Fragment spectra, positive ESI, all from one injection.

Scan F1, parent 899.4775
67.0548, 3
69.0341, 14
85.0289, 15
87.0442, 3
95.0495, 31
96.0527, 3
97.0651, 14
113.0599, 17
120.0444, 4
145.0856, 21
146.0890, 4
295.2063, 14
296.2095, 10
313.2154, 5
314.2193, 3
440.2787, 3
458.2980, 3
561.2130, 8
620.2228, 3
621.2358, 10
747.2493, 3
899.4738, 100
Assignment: By mass alone: 113.0599 C6H9O2+, 97.0651 C6H9O+, 95.0495 C6H7O+, 87.0442 C4H7O2+, 85.0289 C4H5O2+, 69.0341 C4H5O+, 67.0548 C5H7+. Elutes at 7.9 min.

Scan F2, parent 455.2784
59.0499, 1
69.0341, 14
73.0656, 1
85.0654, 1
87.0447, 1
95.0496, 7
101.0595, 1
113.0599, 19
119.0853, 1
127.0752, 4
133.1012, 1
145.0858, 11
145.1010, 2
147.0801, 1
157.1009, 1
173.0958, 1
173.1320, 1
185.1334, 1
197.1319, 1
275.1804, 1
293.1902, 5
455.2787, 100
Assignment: Best ion formula, uncertain: C28H39O5+. (p = 0.85). Elutes at 6.7 min.
Assigned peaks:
- m/z 59.0499 C3H7O+
- m/z 69.0341 C4H5O+
- m/z 73.0656 C4H9O+
- m/z 85.0654 C5H9O+
- m/z 87.0447 C4H7O2+
- m/z 95.0496 C6H7O+
- m/z 101.0595 C5H9O2+
- m/z 113.0599 C6H9O2+
- m/z 119.0853 C9H11+
- m/z 127.0752 C7H11O2+
- m/z 133.1012 C10H13+
- m/z 145.0858 C7H13O3+
- m/z 145.1010 C11H13+
- m/z 147.0801 C10H11O+
- m/z 157.1009 C12H13+
- m/z 173.0958 C12H13O+
- m/z 173.1320 C13H17+
- m/z 185.1334 C14H17+
- m/z 197.1319 C15H17+
- m/z 275.1804 C21H23+
- m/z 293.1902 C21H25O+
- m/z 455.2787 C28H39O5+ (precursor)

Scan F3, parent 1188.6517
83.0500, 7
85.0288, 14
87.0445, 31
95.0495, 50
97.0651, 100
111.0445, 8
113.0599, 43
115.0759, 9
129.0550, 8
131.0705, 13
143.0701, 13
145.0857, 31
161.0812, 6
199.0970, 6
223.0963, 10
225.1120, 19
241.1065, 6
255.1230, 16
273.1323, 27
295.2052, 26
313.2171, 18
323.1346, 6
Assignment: Best ion formula, uncertain: C59H98NO23+. Likely class: Steroids and steroid derivatives. (p = 0.59). Elutes at 7.6 min.
Candidates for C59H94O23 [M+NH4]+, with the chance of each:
- CC=C(C)C(=O)OC1CC2C3(C)CCC(OC4CC(OC)C(OC5CC(OC)C(OC6CC(O)C(OC7CC(OC)C(OC8OC(CO)C(O)C(O)C8O)C(C)O7)C(C)O6)C(C)O5)C(C)O4)CC3=CCC2(O)C2(O)CCC(C(C)=O)C12C 0.07
- CC=C(C)C(=O)OC1CC2C3(C)CCC(OC4CC(OC)C(OC5CC(O)C(OC6CC(OC)C(OC7CC(OC)C(OC8OC(CO)C(O)C(O)C8O)C(C)O7)C(C)O6)C(C)O5)C(C)O4)CC3=CCC2(O)C2(O)CCC(C(C)=O)C12C 0.05
- not listed 0.88
Assigned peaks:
- m/z 83.0500 C5H7O+
- m/z 85.0288 C4H5O2+
- m/z 87.0445 C4H7O2+
- m/z 95.0495 C6H7O+
- m/z 97.0651 C6H9O+
- m/z 111.0445 C6H7O2+
- m/z 113.0599 C6H9O2+
- m/z 115.0759 C6H11O2+
- m/z 129.0550 C6H9O3+
- m/z 131.0705 C6H11O3+
- m/z 143.0701 C7H11O3+
- m/z 145.0857 C7H13O3+
- m/z 161.0812 C7H13O4+
- m/z 199.0970 C10H15O4+
- m/z 223.0963 C12H15O4+
- m/z 225.1120 C12H17O4+
- m/z 241.1065 C12H17O5+
- m/z 255.1230 C13H19O5+
- m/z 273.1323 C13H21O6+
- m/z 295.2052 C21H27O+
- m/z 313.2171 C21H29O2+
- m/z 323.1346 C13H23O9+

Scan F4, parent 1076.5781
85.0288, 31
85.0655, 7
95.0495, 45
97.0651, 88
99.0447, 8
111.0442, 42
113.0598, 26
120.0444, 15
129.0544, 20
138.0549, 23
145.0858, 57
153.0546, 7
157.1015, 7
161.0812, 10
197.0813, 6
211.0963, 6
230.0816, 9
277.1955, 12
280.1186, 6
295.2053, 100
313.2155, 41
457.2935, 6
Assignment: By mass alone: 157.1015 C12H13+, 113.0598 C6H9O2+, 111.0442 C6H7O2+, 99.0447 C5H7O2+, 97.0651 C6H9O+, 95.0495 C6H7O+, 85.0655 C5H9O+, 85.0288 C4H5O2+. Elutes at 7.8 min.

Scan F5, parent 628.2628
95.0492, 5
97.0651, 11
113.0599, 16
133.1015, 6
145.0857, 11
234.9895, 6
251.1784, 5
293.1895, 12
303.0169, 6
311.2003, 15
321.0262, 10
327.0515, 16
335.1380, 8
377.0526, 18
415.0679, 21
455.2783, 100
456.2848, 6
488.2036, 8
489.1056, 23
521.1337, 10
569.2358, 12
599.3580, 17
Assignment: By mass alone: 133.1015 C10H13+, 113.0599 C6H9O2+, 97.0651 C6H9O+, 95.0492 C6H7O+. Elutes at 6.8 min.

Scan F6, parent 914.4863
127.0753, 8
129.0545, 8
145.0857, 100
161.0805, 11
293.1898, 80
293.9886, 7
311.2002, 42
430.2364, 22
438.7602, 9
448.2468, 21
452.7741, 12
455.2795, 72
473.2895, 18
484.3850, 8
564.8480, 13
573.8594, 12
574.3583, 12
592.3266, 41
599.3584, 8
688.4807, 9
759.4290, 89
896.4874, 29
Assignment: Best ion formula, uncertain: C46H73O18+. What was isolated is the M+1 isotope of that ion. (p = 0.65). Elutes at 7.5 min.

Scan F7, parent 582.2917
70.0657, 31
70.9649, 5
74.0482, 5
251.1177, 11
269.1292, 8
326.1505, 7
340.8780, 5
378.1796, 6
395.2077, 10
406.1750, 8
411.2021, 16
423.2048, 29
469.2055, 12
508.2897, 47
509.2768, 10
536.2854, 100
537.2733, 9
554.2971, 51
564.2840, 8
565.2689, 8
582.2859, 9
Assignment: Best ion formula, uncertain: C30H40N5O7+. (p = 0.77). Elutes at 7.3 min.
Assigned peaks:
- m/z 70.0657 C4H8N+
- m/z 251.1177 C16H15N2O+
- m/z 269.1292 C16H17N2O2+
- m/z 326.1505 C18H20N3O3+
- m/z 406.1750 C23H24N3O4+
- m/z 411.2021 C22H27N4O4+
- m/z 509.2768 C28H37N4O5+ (loss of C2H3NO2)
- m/z 536.2854 C29H38N5O5+ (loss of CH2O2)
- m/z 537.2733 C29H37N4O6+ (loss of CH3NO)
- m/z 554.2971 C29H40N5O6+ (loss of CO)
- m/z 564.2840 C30H38N5O6+ (loss of H2O)
- m/z 565.2689 C30H37N4O7+ (loss of NH3)
- m/z 582.2859 C30H40N5O7+ (precursor)

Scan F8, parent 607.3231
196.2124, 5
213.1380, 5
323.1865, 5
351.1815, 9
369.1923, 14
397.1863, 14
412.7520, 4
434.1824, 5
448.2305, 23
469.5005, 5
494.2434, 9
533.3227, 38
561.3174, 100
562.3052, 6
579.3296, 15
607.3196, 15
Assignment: Precursor loses CO to 579.3296, CH2O2 to 561.3174, C2H2O3 to 533.3227. Tentative formulas, best first: C31H47N2O10+ (83% of fragment height). If C31H47N2O10+: assigned ions: 579.3296 C30H47N2O9+, 561.3174 C30H45N2O8+, 533.3227 C29H45N2O7+, 434.1824 C22H28NO8+, 397.1863 C20H29O8+, 369.1923 C19H29O7+, 351.1815 C19H27O6+, 323.1865 C18H27O5+, 213.1380 C14H17N2+. Elutes at 6.2 min.

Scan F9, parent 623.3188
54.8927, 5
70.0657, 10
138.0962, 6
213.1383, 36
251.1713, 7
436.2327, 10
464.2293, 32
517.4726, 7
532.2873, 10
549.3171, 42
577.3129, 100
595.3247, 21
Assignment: Precursor loses CO to 595.3247, CH2O2 to 577.3129, C2H2O3 to 549.3171. Tentative formulas, best first: C31H47N2O11+ (81% of fragment height). If C31H47N2O11+: peaks explained: 595.3247 C30H47N2O10+, 577.3129 C30H45N2O9+, 549.3171 C29H45N2O8+, 464.2293 C24H34NO8+, 436.2327 C23H34NO7+, 213.1383 C14H17N2+, 70.0657 C4H8N+. Elutes at 7.1 min.

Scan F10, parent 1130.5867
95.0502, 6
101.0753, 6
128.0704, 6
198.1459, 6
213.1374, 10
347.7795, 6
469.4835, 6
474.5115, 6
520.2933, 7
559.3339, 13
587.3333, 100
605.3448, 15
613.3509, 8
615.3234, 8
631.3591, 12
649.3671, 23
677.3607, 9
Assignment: Best ion formula, uncertain: C56H89O23+. What was isolated is the M+1 isotope of that ion. Elutes at 6.2 min.

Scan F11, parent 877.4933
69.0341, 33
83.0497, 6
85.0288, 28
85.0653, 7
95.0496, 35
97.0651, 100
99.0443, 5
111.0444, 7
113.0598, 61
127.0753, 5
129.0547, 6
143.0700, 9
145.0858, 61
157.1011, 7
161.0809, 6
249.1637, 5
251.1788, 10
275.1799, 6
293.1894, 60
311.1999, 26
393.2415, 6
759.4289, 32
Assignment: C47H73O15+; most likely C47H72O15 as [M+H]+. No structure assigned. (p = 0.73). Elutes at 7.6 min.
Assigned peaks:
- m/z 69.0341 C4H5O+
- m/z 83.0497 C5H7O+
- m/z 85.0288 C4H5O2+
- m/z 85.0653 C5H9O+
- m/z 95.0496 C6H7O+
- m/z 97.0651 C6H9O+
- m/z 99.0443 C5H7O2+
- m/z 111.0444 C6H7O2+
- m/z 113.0598 C6H9O2+
- m/z 127.0753 C7H11O2+
- m/z 129.0547 C6H9O3+
- m/z 143.0700 C7H11O3+
- m/z 145.0858 C7H13O3+
- m/z 157.1011 C12H13+
- m/z 161.0809 C7H13O4+
- m/z 249.1637 C19H21+
- m/z 251.1788 C19H23+
- m/z 275.1799 C21H23+
- m/z 293.1894 C21H25O+
- m/z 311.1999 C21H27O2+
- m/z 393.2415 C26H33O3+
- m/z 759.4289 C42H63O12+

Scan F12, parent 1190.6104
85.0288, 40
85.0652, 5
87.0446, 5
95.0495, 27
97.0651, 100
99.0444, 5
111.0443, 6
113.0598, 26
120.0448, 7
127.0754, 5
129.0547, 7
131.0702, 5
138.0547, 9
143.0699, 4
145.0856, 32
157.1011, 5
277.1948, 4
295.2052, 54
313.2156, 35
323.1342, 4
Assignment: By mass alone: 129.0547 C6H9O3+, 111.0443 C6H7O2+, 99.0444 C5H7O2+, 97.0651 C6H9O+, 95.0495 C6H7O+, 87.0446 C4H7O2+, 85.0652 C5H9O+, 85.0288 C4H5O2+. Elutes at 7.5 min.

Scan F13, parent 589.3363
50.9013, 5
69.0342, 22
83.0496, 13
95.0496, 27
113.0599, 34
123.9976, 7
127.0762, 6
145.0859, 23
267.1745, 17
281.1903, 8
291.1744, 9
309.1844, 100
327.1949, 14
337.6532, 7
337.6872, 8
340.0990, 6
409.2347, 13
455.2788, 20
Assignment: Best ion formula, uncertain: C33H49O9+. (p = 0.54). Elutes at 7.0 min.
Candidates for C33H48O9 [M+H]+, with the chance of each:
- CC1OC(OC2CCC3(C)C(CCC4C3CCC3(C)C(C5=CC(=O)OC5)C(OC=O)CC43O)C2)CC2OC(C)(C)OC12 0.16
- not listed 0.84
Assigned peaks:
- m/z 69.0342 C4H5O+
- m/z 83.0496 C5H7O+
- m/z 95.0496 C6H7O+
- m/z 113.0599 C6H9O2+
- m/z 127.0762 C7H11O2+
- m/z 145.0859 C7H13O3+
- m/z 267.1745 C19H23O+
- m/z 281.1903 C20H25O+
- m/z 291.1744 C21H23O+
- m/z 309.1844 C21H25O2+
- m/z 327.1949 C21H27O3+
- m/z 455.2788 C28H39O5+

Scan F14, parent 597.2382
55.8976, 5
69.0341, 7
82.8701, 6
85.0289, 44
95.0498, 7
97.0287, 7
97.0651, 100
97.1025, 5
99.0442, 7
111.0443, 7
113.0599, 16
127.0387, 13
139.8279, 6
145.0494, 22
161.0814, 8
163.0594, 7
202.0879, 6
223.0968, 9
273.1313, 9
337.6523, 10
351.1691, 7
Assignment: By mass alone: 113.0599 C6H9O2+, 111.0443 C6H7O2+, 99.0442 C5H7O2+, 97.0651 C6H9O+, 97.0287 C5H5O2+, 95.0498 C6H7O+, 85.0289 C4H5O2+, 69.0341 C4H5O+. Elutes at 7.2 min.

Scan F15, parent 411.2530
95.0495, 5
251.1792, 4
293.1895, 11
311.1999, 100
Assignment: Best ion formula, uncertain: C26H35O4+. (p = 0.58). Elutes at 7.3 min.
Assigned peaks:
- m/z 95.0495 C6H7O+
- m/z 251.1792 C19H23+
- m/z 293.1895 C21H25O+
- m/z 311.1999 C21H27O2+

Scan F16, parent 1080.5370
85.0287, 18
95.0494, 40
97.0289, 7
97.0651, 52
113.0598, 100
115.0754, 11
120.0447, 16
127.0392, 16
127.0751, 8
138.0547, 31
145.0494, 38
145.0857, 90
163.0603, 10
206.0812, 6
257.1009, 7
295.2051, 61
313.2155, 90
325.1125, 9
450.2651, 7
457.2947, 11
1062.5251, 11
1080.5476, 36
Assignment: Precursor loses H2O to 1062.5251. By mass alone: 127.0392 C6H7O3+, 113.0598 C6H9O2+, 97.0651 C6H9O+, 97.0289 C5H5O2+, 95.0494 C6H7O+, 85.0287 C4H5O2+. Elutes at 7.2 min.

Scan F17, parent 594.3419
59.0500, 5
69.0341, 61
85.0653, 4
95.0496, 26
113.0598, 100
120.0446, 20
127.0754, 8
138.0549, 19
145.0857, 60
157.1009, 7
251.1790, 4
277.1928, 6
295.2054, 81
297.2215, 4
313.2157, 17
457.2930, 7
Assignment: Tentative formulas, best first: C35H48NO7+ (93% of fragment height); C28H53NO10P+ (96% of fragment height). If C35H48NO7+: assigned ions: 457.2930 C28H41O5+, 313.2157 C21H29O2+, 297.2215 C21H29O+, 295.2054 C21H27O+, 251.1790 C19H23+, 157.1009 C12H13+, 145.0857 C7H13O3+, 138.0549 C7H8NO2+, 127.0754 C7H11O2+, 120.0446 C7H6NO+, 113.0598 C6H9O2+, 95.0496 C6H7O+, 85.0653 C5H9O+, 69.0341 C4H5O+, 59.0500 C3H7O+. Elutes at 7.1 min.

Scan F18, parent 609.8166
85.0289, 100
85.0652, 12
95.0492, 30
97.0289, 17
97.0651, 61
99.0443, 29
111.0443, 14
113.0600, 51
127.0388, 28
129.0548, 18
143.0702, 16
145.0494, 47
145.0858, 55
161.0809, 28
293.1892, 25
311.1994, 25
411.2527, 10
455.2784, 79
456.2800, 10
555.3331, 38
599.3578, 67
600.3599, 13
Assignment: By mass alone: 129.0548 C6H9O3+, 113.0600 C6H9O2+, 111.0443 C6H7O2+, 99.0443 C5H7O2+, 97.0651 C6H9O+, 97.0289 C5H5O2+, 95.0492 C6H7O+, 85.0652 C5H9O+, 85.0289 C4H5O2+. Elutes at 6.5 min.

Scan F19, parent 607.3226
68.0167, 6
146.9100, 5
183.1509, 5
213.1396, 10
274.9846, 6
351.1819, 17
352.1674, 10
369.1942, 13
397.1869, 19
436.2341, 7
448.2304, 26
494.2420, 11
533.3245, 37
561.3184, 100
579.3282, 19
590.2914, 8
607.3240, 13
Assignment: Precursor loses CO to 579.3282, CH2O2 to 561.3184, C2H2O3 to 533.3245. Tentative formulas, best first: C31H47N2O10+ (80% of fragment height). If C31H47N2O10+: fragment formulas: 579.3282 C30H47N2O9+, 561.3184 C30H45N2O8+, 533.3245 C29H45N2O7+, 436.2341 C23H34NO7+, 397.1869 C20H29O8+, 351.1819 C19H27O6+, 213.1396 C14H17N2+. Elutes at 5.8 min.

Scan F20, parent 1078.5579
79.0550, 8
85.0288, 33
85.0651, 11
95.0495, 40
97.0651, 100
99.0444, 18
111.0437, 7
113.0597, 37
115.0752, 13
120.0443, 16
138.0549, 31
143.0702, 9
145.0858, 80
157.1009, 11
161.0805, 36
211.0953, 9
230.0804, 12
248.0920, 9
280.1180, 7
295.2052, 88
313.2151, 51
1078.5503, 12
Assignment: C55H84NO20+; most likely C55H83NO20 as [M+H]+. No structure assigned. (p = 0.79). Elutes at 7.4 min.
Assigned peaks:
- m/z 79.0550 C6H7+
- m/z 85.0288 C4H5O2+
- m/z 85.0651 C5H9O+
- m/z 95.0495 C6H7O+
- m/z 97.0651 C6H9O+
- m/z 99.0444 C5H7O2+
- m/z 111.0437 C6H7O2+
- m/z 113.0597 C6H9O2+
- m/z 115.0752 C6H11O2+
- m/z 120.0443 C7H6NO+
- m/z 138.0549 C7H8NO2+
- m/z 143.0702 C7H11O3+
- m/z 145.0858 C7H13O3+
- m/z 157.1009 C12H13+
- m/z 161.0805 C7H13O4+
- m/z 230.0804 C13H12NO3+
- m/z 248.0920 C13H14NO4+
- m/z 280.1180 C14H18NO5+
- m/z 295.2052 C21H27O+
- m/z 313.2151 C21H29O2+
- m/z 1078.5503 C55H84NO20+ (precursor)

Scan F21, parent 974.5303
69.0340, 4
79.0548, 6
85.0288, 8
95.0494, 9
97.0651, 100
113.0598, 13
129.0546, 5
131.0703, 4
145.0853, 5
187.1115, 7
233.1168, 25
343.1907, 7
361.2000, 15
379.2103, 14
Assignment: Best ion formula, uncertain: C48H80NO19+. Likely class: Steroids and steroid derivatives. (p = 0.89). Elutes at 5.9 min.
Assigned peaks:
- m/z 69.0340 C4H5O+
- m/z 79.0548 C6H7+
- m/z 85.0288 C4H5O2+
- m/z 95.0494 C6H7O+
- m/z 97.0651 C6H9O+
- m/z 113.0598 C6H9O2+
- m/z 129.0546 C6H9O3+
- m/z 131.0703 C6H11O3+
- m/z 145.0853 C7H13O3+
- m/z 187.1115 C13H15O+
- m/z 233.1168 C14H17O3+
- m/z 343.1907 C21H27O4+
- m/z 361.2000 C21H29O5+
- m/z 379.2103 C21H31O6+

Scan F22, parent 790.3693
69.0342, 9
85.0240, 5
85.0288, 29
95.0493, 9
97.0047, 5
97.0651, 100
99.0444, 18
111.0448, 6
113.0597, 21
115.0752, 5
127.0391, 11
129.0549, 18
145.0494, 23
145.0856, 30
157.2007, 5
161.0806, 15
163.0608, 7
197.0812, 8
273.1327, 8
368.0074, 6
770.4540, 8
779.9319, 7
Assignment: By mass alone: 129.0549 C6H9O3+, 127.0391 C6H7O3+, 111.0448 C6H7O2+, 99.0444 C5H7O2+, 97.0651 C6H9O+, 95.0493 C6H7O+, 85.0288 C4H5O2+, 69.0342 C4H5O+. Elutes at 7.2 min.

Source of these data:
Species: Stapelia
Instrument: Orbitrap Fusion
Study design: Survey of n-butanol extracts of many plant species and tissues (leaf, stem, flower) collected from a botanical garden, analysed by LC-MS/MS for plant peptides and metabolites. Each species and tissue is mostly a single extract, so the design does not support matched comparisons.
Sample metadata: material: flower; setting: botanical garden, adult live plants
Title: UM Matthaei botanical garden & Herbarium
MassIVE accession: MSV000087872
